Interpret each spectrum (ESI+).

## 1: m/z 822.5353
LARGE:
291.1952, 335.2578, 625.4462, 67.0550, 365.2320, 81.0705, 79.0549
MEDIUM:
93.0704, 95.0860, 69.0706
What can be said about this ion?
C45H76NO12+; most likely C45H72O12 as [M+NH4]+. No structure assigned. (p = 0.74). CE 27.5.
Peak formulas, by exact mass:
- 67.0550: C5H7+
- 69.0706: C5H9+
- 79.0549: C6H7+
- 81.0705: C6H9+
- 93.0704: C7H9+
- 95.0860: C7H11+
- 291.1952: C18H27O3+
- 335.2578: C21H35O3+
- 365.2320: C21H33O5+
- 625.4462: C39H61O6+

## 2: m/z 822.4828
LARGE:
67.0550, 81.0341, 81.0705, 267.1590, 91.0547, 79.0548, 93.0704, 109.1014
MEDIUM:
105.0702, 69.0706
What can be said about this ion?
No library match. No confident formula. Low-mass fragments fit 109.1014 C8H13+, 105.0702 C8H9+, 93.0704 C7H9+, 91.0547 C7H7+. CE 27.5.

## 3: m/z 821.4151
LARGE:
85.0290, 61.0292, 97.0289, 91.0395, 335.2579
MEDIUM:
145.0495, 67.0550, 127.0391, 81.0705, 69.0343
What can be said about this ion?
Ion formula probably C39H65O18+. (p = 0.56). CE 27.5.
Peak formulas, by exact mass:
- 61.0292: C2H5O2+
- 67.0550: C5H7+
- 69.0343: C4H5O+
- 81.0705: C6H9+
- 85.0290: C4H5O2+
- 91.0395: C3H7O3+
- 97.0289: C5H5O2+
- 127.0391: C6H7O3+
- 145.0495: C6H9O4+
- 335.2579: C21H35O3+

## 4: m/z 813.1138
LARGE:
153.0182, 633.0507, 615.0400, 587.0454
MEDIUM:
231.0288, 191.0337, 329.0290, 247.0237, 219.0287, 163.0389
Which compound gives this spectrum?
Ion formula probably C36H29O22+. (p = 0.79). CE 27.5.
Peak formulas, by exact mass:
- 153.0182: C7H5O4+
- 163.0389: C9H7O3+
- 191.0337: C10H7O4+
- 219.0287: C11H7O5+
- 231.0288: C12H7O5+
- 247.0237: C12H7O6+
- 329.0290: C16H9O8+
- 587.0454: C29H15O14+
- 633.0507: C30H17O16+

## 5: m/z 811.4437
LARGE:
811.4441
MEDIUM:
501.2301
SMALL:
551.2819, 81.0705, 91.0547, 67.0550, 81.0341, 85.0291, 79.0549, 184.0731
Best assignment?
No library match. No confident formula. Low-mass fragments fit 91.0547 C7H7+. CE 27.5.

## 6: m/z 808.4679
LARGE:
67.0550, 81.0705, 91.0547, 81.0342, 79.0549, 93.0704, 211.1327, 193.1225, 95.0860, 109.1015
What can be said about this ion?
Ion formula probably C39H70NO16+. (p = 0.56). CE 27.5.
Peak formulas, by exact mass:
- 67.0550: C5H7+
- 79.0549: C6H7+
- 81.0342: C5H5O+
- 81.0705: C6H9+
- 91.0547: C7H7+
- 93.0704: C7H9+
- 95.0860: C7H11+
- 109.1015: C8H13+
- 193.1225: C12H17O2+
- 211.1327: C12H19O3+

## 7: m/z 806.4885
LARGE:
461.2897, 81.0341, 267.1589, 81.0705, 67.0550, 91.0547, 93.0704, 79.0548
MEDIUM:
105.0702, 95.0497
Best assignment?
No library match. No confident formula. Low-mass fragments fit 105.0702 C8H9+, 95.0497 C6H7O+, 93.0704 C7H9+, 91.0547 C7H7+. CE 27.5.

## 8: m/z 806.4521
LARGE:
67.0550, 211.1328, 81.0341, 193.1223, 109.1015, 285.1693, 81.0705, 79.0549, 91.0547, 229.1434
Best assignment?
Ion formula probably C39H68NO16+. (p = 0.77). CE 27.5.
Peak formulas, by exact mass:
- 67.0550: C5H7+
- 79.0549: C6H7+
- 81.0341: C5H5O+
- 81.0705: C6H9+
- 91.0547: C7H7+
- 109.1015: C8H13+
- 193.1223: C12H17O2+
- 211.1328: C12H19O3+
- 229.1434: C12H21O4+
- 285.1693: C15H25O5+

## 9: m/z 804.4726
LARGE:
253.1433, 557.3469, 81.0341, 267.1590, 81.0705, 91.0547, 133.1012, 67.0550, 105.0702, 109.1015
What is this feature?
C40H70NO15+; most likely C40H66O15 as [M+NH4]+. No structure assigned. (p = 0.81). CE 27.5.
Peak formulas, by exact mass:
- 67.0550: C5H7+
- 81.0341: C5H5O+
- 81.0705: C6H9+
- 91.0547: C7H7+
- 105.0702: C8H9+
- 109.1015: C8H13+
- 133.1012: C10H13+
- 253.1433: C14H21O4+
- 267.1590: C15H23O4+

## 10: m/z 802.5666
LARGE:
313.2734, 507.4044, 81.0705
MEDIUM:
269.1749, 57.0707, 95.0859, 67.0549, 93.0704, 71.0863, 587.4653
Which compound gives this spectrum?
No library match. No confident formula. Low-mass fragments fit 95.0859 C7H11+, 93.0704 C7H9+. CE 27.5.

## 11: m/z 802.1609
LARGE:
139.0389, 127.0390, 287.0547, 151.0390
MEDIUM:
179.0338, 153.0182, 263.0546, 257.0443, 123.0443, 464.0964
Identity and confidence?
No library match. No confident formula. Low-mass fragments fit 139.0389 C7H7O3+, 127.0390 C6H7O3+, 123.0443 C7H7O2+. CE 27.5.

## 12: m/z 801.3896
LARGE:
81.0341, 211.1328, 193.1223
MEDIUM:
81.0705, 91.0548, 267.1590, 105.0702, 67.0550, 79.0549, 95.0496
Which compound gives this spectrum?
Ion formula probably C39H61O17+. (p = 0.81). CE 27.5.
Peak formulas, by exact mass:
- 67.0550: C5H7+
- 79.0549: C6H7+
- 81.0341: C5H5O+
- 81.0705: C6H9+
- 91.0548: C7H7+
- 95.0496: C6H7O+
- 105.0702: C8H9+
- 193.1223: C12H17O2+
- 211.1328: C12H19O3+
- 267.1590: C15H23O4+

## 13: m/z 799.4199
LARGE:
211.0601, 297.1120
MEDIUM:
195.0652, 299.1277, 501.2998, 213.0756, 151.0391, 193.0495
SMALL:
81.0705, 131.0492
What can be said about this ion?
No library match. No confident formula. CE 27.5.

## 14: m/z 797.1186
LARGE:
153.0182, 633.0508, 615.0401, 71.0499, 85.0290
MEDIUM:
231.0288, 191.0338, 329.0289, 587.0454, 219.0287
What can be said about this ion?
Ion formula probably C36H29O21+. (p = 0.53). CE 27.5.
Peak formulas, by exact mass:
- 71.0499: C4H7O+
- 85.0290: C4H5O2+
- 153.0182: C7H5O4+
- 191.0338: C10H7O4+
- 219.0287: C11H7O5+
- 231.0288: C12H7O5+
- 329.0289: C16H9O8+
- 587.0454: C29H15O14+
- 633.0508: C30H17O16+

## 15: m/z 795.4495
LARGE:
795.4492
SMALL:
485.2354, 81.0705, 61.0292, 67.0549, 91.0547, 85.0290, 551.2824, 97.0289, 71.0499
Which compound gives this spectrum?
Ion formula probably C40H68NaO14+. (p = 0.59). CE 27.5.
Peak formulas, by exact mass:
- 61.0292: C2H5O2+
- 67.0549: C5H7+
- 71.0499: C4H7O+
- 81.0705: C6H9+
- 85.0290: C4H5O2+
- 91.0547: C7H7+
- 97.0289: C5H5O2+
- 485.2354: C22H38NaO10+
- 551.2824: C27H44NaO10+
- 795.4492: C40H68NaO14+ precursor

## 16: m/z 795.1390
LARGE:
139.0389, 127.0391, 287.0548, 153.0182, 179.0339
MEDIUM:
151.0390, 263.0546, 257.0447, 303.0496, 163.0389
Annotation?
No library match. No confident formula. Low-mass fragments fit 139.0389 C7H7O3+, 127.0391 C6H7O3+. CE 27.5.

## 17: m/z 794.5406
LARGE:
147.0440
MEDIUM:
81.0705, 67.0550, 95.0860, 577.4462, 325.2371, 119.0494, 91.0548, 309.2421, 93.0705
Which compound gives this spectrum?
Ion formula probably C44H76NO11+. (p = 0.63). CE 27.5.
Peak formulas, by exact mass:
- 67.0550: C5H7+
- 81.0705: C6H9+
- 91.0548: C7H7+
- 93.0705: C7H9+
- 95.0860: C7H11+
- 119.0494: C8H7O+
- 147.0440: C9H7O2+
- 309.2421: C19H33O3+
- 325.2371: C19H33O4+
- 577.4462: C35H61O6+

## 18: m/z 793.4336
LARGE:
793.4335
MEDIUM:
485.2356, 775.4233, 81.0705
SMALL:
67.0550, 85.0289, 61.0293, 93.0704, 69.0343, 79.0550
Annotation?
Ion formula probably C40H66NaO14+. (p = 0.63). CE 27.5.
Peak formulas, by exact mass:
- 61.0293: C2H5O2+
- 67.0550: C5H7+
- 69.0343: C4H5O+
- 79.0550: C6H7+
- 81.0705: C6H9+
- 85.0289: C4H5O2+
- 93.0704: C7H9+
- 485.2356: C22H38NaO10+
- 775.4233: C40H64NaO13+ (loss of H2O)
- 793.4335: C40H66NaO14+ precursor

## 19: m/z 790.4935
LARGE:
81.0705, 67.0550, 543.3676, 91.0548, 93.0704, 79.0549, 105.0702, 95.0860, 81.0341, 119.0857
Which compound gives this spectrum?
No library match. No confident formula. Low-mass fragments fit 119.0857 C9H11+, 105.0702 C8H9+, 95.0860 C7H11+. CE 27.5.

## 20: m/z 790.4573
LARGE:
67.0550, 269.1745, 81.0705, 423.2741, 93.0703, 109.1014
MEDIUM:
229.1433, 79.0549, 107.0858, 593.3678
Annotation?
C39H68NO15+; most likely C39H64O15 as [M+NH4]+. No structure assigned. (p = 0.77). CE 27.5.
Peak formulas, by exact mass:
- 67.0550: C5H7+
- 79.0549: C6H7+
- 81.0705: C6H9+
- 93.0703: C7H9+
- 107.0858: C8H11+
- 109.1014: C8H13+
- 229.1433: C12H21O4+
- 269.1745: C15H25O4+
- 423.2741: C24H39O6+
- 593.3678: C33H53O9+

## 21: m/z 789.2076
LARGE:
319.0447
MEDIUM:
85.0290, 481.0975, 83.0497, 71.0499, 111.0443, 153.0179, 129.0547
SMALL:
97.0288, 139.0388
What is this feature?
[M+H]+ of C33H40O22; a weak lead is CC1OC(Oc2c(-c3cc(O)c(O)c(O)c3)oc3cc(O)cc(O)c3c2=O)C(OC2OC(CO)C(O)C(OC3OC(CO)C(O)C(O)C3O)C2O)C(O)C1O or something close to it. Class: Flavonoids. (p = 0.52). CE 27.5.
Peak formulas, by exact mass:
- 71.0499: C4H7O+
- 83.0497: C5H7O+
- 85.0290: C4H5O2+
- 97.0288: C5H5O2+
- 111.0443: C6H7O2+
- 129.0547: C6H9O3+
- 139.0388: C7H7O3+
- 153.0179: C7H5O4+
- 319.0447: C15H11O8+
- 481.0975: C21H21O13+

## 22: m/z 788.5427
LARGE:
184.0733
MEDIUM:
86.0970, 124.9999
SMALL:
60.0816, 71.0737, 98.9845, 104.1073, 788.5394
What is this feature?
Likely the lipid PS 36:2 (C42H78NO10P, [M+H]+). (p = 0.84). CE 27.5.
Peak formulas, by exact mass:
- 60.0816: C3H10N+
- 86.0970: C5H12N+
- 124.9999: C2H6O4P+
- 184.0733: C5H15NO4P+
- 788.5394: C42H79NO10P+ precursor

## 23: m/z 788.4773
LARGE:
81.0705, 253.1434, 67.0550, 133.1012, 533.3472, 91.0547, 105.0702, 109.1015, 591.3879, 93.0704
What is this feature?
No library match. No confident formula. Low-mass fragments fit 133.1012 C10H13+, 109.1015 C8H13+, 105.0702 C8H9+, 93.0704 C7H9+, 91.0547 C7H7+. CE 27.5.

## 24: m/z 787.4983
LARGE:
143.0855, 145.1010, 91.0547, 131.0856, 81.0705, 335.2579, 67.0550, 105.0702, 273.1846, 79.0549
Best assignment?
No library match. No confident formula. Low-mass fragments fit 145.1010 C11H13+, 143.0855 C11H11+, 131.0856 C10H11+, 105.0702 C8H9+, 91.0547 C7H7+. CE 27.5.

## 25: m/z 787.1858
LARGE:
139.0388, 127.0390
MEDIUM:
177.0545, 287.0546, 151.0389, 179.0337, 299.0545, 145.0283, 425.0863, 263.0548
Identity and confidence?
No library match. No confident formula. Low-mass fragments fit 139.0388 C7H7O3+, 127.0390 C6H7O3+. CE 27.5.

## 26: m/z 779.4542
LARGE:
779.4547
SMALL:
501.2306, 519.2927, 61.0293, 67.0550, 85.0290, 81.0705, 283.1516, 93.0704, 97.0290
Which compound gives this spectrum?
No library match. No confident formula. CE 27.5.

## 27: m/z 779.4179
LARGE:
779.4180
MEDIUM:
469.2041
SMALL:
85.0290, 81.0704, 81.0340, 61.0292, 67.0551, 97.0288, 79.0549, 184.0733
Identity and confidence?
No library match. No confident formula. Low-mass fragments fit 97.0288 C5H5O2+. CE 27.5.

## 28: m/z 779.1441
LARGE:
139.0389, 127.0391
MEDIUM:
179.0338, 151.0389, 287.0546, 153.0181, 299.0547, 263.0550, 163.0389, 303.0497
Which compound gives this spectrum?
Ion formula probably C37H31O19+. (p = 0.58). CE 27.5.
Peak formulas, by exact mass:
- 127.0391: C6H7O3+
- 139.0389: C7H7O3+
- 151.0389: C8H7O3+
- 153.0181: C7H5O4+
- 163.0389: C9H7O3+
- 179.0338: C9H7O4+
- 263.0550: C13H11O6+
- 287.0546: C15H11O6+
- 299.0547: C16H11O6+
- 303.0497: C15H11O7+

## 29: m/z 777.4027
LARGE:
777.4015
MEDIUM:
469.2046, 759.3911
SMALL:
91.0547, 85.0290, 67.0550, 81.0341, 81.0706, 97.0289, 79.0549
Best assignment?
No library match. No confident formula. Low-mass fragments fit 97.0289 C5H5O2+, 91.0547 C7H7+. CE 27.5.

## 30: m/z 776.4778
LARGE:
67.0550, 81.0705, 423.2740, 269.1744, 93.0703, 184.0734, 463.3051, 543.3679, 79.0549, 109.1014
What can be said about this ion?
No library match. No confident formula. Low-mass fragments fit 109.1014 C8H13+, 93.0703 C7H9+. CE 27.5.

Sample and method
Species named by the depositors: Morella rubra
MS platform: Q Exactive
Study: Reference metabolome of Morella rubra, several tissues, redundant spectra removed
